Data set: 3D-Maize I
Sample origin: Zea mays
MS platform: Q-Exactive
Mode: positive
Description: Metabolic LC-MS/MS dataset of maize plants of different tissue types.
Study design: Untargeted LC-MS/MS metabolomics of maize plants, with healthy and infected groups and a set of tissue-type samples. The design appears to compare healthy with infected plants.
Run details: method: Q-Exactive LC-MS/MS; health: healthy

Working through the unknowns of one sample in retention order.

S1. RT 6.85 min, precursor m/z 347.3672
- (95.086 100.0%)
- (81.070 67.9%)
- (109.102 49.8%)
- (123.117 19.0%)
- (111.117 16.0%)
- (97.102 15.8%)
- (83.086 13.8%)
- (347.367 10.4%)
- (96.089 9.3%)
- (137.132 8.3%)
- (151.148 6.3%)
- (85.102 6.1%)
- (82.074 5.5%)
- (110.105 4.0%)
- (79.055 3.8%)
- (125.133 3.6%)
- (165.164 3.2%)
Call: Tentative composition C25H47+. Confidence 0.72.
Peaks:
  81.070 = C6H9+
  83.086 = C6H11+
  85.102 = C6H13+
  95.086 = C7H11+
  97.102 = C7H13+
  109.102 = C8H13+
  111.117 = C8H15+
  137.132 = C10H17+
  151.148 = C11H19+
  347.367 = C25H47+ precursor

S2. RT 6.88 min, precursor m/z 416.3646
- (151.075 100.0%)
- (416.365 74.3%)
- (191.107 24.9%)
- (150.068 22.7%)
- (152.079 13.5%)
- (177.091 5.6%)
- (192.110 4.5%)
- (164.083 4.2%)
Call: Candidate ion formulas, none certain: C24H51NO2P+ (82% of fragment height).

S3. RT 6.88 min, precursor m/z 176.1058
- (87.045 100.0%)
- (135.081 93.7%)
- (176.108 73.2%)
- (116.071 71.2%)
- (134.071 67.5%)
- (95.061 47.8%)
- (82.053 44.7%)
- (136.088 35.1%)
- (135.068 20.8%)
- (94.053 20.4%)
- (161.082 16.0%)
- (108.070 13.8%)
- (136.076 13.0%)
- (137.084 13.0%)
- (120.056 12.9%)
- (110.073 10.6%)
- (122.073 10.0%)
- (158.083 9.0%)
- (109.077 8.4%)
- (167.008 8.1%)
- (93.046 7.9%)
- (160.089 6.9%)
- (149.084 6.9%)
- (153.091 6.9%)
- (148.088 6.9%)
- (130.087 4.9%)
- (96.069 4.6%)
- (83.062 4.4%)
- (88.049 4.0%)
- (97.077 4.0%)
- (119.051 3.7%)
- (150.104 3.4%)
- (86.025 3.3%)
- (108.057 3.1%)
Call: Tentative composition C11H14NO+.

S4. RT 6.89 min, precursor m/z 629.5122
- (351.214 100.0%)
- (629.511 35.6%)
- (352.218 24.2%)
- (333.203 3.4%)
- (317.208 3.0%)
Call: Candidate ion formulas, none certain: C35H69N2O7+ (62% of fragment height).

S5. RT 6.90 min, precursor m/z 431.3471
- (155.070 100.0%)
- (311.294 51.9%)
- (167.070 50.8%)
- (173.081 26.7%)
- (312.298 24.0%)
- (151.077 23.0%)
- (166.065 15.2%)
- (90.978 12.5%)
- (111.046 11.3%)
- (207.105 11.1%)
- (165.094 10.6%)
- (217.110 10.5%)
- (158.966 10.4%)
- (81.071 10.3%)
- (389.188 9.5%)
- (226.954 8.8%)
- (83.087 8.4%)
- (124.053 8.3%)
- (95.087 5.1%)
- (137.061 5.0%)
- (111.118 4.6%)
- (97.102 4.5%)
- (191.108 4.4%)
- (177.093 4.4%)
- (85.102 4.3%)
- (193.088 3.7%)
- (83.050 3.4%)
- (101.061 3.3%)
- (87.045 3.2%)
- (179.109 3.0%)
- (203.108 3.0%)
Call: Candidate ion formulas, none certain: C23H47N2O5+ (44% of fragment height).

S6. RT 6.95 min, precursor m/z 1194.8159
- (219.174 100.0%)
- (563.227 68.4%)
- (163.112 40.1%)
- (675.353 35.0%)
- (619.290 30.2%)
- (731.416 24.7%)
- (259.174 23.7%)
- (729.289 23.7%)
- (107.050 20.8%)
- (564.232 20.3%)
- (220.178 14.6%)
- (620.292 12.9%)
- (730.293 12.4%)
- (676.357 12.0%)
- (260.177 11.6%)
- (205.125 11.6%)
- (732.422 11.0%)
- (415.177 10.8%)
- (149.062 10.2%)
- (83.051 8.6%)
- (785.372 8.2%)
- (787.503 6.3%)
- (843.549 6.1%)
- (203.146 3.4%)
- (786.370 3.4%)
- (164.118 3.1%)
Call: [M+NH4]+ of C73H108O12, probably Antioxidant 1010, CC(C)(C)c1cc(CCC(=O)OCC(COC(=O)CCc2cc(C(C)(C)C)c(O)c(C(C)(C)C)c2)(COC(=O)CCc2cc(C(C)(C)C)c(O)c(C(C)(C)C)c2)COC(=O)CCc2cc(C(C)(C)C)c(O)c(C(C)(C)C)c2)cc(C(C)(C)C)c1O. Another ion of the same compound would help confirm this. Confidence 0.89.
Peaks:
  107.050 = C7H7O+ hydroxybenzyl
  163.112 = C11H15O+
  219.174 = C15H23O+ (piece *Cc1cc(C(C)(C)C)c(O)c(C(C)(C)C)c1)
  415.177 = C23H27O7+
  675.353 = C40H51O9+
  731.416 = C44H59O9+
  787.503 = C45H71O11+

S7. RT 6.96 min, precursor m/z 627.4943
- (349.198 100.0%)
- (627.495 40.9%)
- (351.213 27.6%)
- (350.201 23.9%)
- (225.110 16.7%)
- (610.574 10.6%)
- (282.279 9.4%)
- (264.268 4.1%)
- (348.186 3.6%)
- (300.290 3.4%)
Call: Candidate ion formulas, none certain: C35H67N2O7+ (67% of fragment height).

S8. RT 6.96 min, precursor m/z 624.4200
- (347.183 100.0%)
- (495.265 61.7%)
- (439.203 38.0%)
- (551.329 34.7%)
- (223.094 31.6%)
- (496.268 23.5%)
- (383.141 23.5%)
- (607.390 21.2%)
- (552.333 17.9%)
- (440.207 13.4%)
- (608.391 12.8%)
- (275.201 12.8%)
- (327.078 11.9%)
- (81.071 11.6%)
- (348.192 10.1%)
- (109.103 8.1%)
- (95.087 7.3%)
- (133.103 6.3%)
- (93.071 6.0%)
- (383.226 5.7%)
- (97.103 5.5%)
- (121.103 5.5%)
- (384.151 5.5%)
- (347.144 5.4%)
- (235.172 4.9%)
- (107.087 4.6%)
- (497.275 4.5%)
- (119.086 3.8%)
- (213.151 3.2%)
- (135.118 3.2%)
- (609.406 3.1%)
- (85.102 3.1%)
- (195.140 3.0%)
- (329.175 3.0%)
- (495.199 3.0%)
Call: Tentative composition C38H59NO4P+. Another ion of the same compound would help confirm this. Confidence 0.53.
Peaks:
  81.071 = C6H9+
  107.087 = C8H11+
  327.078 = C18H16O4P+
  383.141 = C22H24O4P+
  439.203 = C26H32O4P+
  495.265 = C30H40O4P+
  551.329 = C34H48O4P+ (loss of C4H11N)
  607.390 = C38H56O4P+ (loss of NH3)
  608.391 = C37H55NO4P+ (loss of CH4)

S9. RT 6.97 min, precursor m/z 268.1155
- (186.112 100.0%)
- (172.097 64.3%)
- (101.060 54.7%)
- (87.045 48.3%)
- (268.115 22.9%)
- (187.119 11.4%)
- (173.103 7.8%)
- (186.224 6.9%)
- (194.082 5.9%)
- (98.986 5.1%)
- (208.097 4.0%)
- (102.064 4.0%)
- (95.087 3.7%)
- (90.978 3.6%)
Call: Ion C11H19NNaO5+, likely [M+Na]+ of C11H19NO5; structure open. Another ion of the same compound would help confirm this. Confidence 0.82.
Peaks:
  87.045 = C4H7O2+
  101.060 = C5H9O2+
  172.097 = C8H14NO3+ (loss of C3H5NaO2)
  186.112 = C9H16NO3+ (loss of C2H3NaO2)
  194.082 = C10H12NO3+ (loss of CH7NaO2)
  208.097 = C11H14NO3+ (loss of H5NaO2)
  268.115 = C11H19NNaO5+ precursor

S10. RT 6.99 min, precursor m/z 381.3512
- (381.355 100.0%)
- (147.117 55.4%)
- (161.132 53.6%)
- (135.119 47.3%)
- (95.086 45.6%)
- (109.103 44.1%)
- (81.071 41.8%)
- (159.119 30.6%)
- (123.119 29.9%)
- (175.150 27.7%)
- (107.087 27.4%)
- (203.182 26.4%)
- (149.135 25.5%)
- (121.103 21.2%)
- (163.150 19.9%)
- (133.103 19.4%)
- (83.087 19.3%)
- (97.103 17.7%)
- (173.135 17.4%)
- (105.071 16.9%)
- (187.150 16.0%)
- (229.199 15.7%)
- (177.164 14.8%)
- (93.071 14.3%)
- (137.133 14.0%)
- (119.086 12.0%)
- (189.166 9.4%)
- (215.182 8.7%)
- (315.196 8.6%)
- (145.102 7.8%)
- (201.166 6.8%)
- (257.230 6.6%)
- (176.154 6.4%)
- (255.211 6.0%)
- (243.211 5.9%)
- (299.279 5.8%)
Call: Ion formula C28H45+; adduct and structure open. A better scan would help confirm this.

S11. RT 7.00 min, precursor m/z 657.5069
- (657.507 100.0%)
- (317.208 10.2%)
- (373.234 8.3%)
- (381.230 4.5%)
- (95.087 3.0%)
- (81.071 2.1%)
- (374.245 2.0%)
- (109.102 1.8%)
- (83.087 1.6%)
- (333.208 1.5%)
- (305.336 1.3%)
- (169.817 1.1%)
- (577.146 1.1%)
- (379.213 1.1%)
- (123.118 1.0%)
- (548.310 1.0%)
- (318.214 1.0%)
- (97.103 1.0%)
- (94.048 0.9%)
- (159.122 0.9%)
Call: Tentative composition C39H70NaO6+. Confidence 0.82.
Peaks:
  81.071 = C6H9+
  83.087 = C6H11+
  95.087 = C7H11+
  109.102 = C8H13+
  317.208 = C18H30NaO3+
  333.208 = C20H29O4+
  373.234 = C21H34NaO4+
  374.245 = C21H35NaO4+•
  657.507 = C39H70NaO6+ precursor

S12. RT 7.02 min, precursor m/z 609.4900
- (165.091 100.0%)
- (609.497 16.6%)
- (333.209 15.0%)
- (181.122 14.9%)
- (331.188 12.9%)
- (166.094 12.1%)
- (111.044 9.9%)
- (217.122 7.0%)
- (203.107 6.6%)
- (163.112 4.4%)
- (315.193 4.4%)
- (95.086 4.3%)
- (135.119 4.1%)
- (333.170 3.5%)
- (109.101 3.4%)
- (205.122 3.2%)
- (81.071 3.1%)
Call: Tentative composition C40H65O4+. A better scan would help confirm this. Confidence 0.78.
Peaks:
  95.086 = C7H11+
  111.044 = C6H7O2+
  163.112 = C11H15O+
  165.091 = C10H13O2+
  181.122 = C11H17O2+
  203.107 = C13H15O2+
  217.122 = C14H17O2+

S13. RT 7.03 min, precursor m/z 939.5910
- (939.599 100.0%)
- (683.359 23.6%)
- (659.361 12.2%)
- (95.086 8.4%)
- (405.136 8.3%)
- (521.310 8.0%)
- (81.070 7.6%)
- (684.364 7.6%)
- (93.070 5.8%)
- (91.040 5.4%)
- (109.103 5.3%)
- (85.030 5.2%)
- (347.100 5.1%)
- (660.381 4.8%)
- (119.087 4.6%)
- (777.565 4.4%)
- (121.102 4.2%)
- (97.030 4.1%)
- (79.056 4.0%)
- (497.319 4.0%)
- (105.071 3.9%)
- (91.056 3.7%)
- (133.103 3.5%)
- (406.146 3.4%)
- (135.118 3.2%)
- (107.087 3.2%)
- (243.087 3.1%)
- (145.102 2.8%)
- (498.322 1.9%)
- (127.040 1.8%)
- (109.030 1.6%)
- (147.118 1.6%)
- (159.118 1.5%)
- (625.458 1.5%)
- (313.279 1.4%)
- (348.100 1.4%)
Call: Tentatively the lipid PI 42:6 (C51H87O13P, [M+H]+). A better scan would help confirm this. Confidence 0.68.
Peaks:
  81.070 = C6H9+
  93.070 = C7H9+
  95.086 = C7H11+
  107.087 = C8H11+
  109.030 = C6H5O2+
  121.102 = C9H13+
  127.040 = C6H7O3+
  145.102 = C11H13+
  243.087 = C11H15O6+
  405.136 = C24H21O6+
  497.319 = C31H46O3P+
  521.310 = C22H50O11P+
  660.381 = C37H57O8P+•
  683.359 = C35H56O11P+
  777.565 = C42H82O10P+
  939.599 = C51H88O13P+ precursor

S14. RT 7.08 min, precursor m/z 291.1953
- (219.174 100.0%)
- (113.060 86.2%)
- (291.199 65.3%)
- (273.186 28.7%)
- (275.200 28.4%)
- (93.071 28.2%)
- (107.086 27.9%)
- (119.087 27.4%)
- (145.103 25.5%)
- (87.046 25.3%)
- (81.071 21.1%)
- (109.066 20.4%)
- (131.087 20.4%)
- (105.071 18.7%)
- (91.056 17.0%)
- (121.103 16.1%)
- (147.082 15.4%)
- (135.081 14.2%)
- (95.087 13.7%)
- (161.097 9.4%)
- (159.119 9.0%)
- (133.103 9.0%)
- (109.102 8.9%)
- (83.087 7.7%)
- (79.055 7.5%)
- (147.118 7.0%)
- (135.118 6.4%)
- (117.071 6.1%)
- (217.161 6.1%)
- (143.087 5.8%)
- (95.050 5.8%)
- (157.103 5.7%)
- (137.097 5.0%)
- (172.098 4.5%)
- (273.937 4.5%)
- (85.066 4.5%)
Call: Neutral losses: H2O to 273.186. Candidate ion formulas, none certain: C18H27O3+ (48% of fragment height). Assuming C18H27O3+: fragment formulas: 273.186 C18H25O2+, 219.174 C15H23O+, 161.097 C11H13O+, 147.118 C11H15+, 137.097 C9H13O+, 135.081 C9H11O+, 117.071 C9H9+, 113.060 C6H9O2+, 109.102 C8H13+, 107.086 C8H11+, 95.087 C7H11+, 95.050 C6H7O+, 93.071 C7H9+, 85.066 C5H9O+, 83.087 C6H11+, 79.055 C6H7+.

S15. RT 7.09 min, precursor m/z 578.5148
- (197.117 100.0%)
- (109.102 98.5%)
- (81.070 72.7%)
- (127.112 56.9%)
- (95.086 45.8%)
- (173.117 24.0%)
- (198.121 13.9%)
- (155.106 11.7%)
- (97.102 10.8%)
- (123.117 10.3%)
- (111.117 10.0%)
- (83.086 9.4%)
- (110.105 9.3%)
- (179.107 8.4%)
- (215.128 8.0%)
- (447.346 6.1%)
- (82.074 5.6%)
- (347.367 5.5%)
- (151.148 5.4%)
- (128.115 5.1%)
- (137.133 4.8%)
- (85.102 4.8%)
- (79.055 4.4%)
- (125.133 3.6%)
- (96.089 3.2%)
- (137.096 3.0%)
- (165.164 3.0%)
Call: Candidate ion formulas, none certain: C36H68NO4+ (84% of fragment height). If right, neutral C36H64O4, [M+NH4]+. Assuming C36H68NO4+: peaks explained: 347.367 C25H47+, 215.128 C11H19O4+, 197.117 C11H17O3+, 179.107 C11H15O2+, 173.117 C9H17O3+, 155.106 C9H15O2+, 151.148 C11H19+, 137.133 C10H17+, 127.112 C8H15O+, 111.117 C8H15+, 109.102 C8H13+, 97.102 C7H13+, 95.086 C7H11+, 85.102 C6H13+, 83.086 C6H11+, 81.070 C6H9+, 79.055 C6H7+.

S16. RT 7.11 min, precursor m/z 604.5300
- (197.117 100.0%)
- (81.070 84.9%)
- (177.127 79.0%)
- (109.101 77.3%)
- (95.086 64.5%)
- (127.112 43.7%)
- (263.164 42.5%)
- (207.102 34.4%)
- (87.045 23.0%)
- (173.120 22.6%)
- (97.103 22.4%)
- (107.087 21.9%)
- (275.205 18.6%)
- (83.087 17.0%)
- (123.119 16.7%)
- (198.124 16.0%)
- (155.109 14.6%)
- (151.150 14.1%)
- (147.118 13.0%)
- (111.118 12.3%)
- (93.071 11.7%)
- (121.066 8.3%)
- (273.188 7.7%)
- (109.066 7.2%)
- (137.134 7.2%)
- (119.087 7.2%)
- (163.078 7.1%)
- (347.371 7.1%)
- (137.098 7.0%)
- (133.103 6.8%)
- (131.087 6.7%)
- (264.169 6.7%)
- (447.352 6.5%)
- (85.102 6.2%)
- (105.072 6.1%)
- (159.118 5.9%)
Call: Candidate ion formulas, none certain: C38H70NO4+ (63% of fragment height). If right, neutral C38H66O4, [M+NH4]+. Assuming C38H70NO4+: assigned ions: 263.164 C16H23O3+, 207.102 C12H15O3+, 197.117 C11H17O3+, 177.127 C12H17O+, 159.118 C12H15+, 137.134 C10H17+, 133.103 C10H13+, 127.112 C8H15O+, 119.087 C9H11+, 111.118 C8H15+, 109.101 C8H13+, 95.086 C7H11+, 93.071 C7H9+, 81.070 C6H9+.
